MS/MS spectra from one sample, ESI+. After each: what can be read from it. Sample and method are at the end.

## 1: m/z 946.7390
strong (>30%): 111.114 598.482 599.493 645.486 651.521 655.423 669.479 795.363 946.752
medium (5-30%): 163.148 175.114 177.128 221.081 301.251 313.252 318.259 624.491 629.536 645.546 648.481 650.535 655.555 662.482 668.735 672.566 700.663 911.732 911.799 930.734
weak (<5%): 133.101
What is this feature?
Fragments with one fitting formula: 163.148 C12H19+, 133.101 C10H13+. tR 7.5 min.

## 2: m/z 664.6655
strong (>30%): 264.268 [C18H34N+] 278.283 [C19H36N+] 296.291 608.396 628.634 646.652 [C43H84NO2+ (loss of H2O)]
medium (5-30%): 69.069 [C5H9+] 121.099 250.253 [C17H32N+] 266.281 279.312 292.298 [C20H38N+] 440.204 496.268 497.273 551.332 552.332 553.336 607.391 609.398 616.639 [C42H82NO+ (loss of CH4O2)] 629.641 647.656
weak (<5%): 252.271 266.252 279.289 282.282 327.078 328.074 495.268 646.995
Identity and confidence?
C43H86NO3+; most likely C43H85NO3 as [M+H]+. No structure assigned. Likely class: Sphingolipids. A better scan would help confirm this. tR 7.4 min.

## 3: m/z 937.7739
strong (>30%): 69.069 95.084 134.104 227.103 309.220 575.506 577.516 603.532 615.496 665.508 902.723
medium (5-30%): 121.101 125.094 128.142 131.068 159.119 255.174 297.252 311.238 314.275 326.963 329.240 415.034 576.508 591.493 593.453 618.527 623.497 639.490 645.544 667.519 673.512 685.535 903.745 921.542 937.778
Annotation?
Best ion formula, uncertain: C59H102NO7+. The selected precursor is its M+1 isotope peak. tR 7.4 min.

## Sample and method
MS platform: 6560 Q-TOF LC/MS
Study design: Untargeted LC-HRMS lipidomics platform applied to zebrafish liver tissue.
Run type: pooled QC
Data set: Lipidomics of zebrafish liver tissues
MassIVE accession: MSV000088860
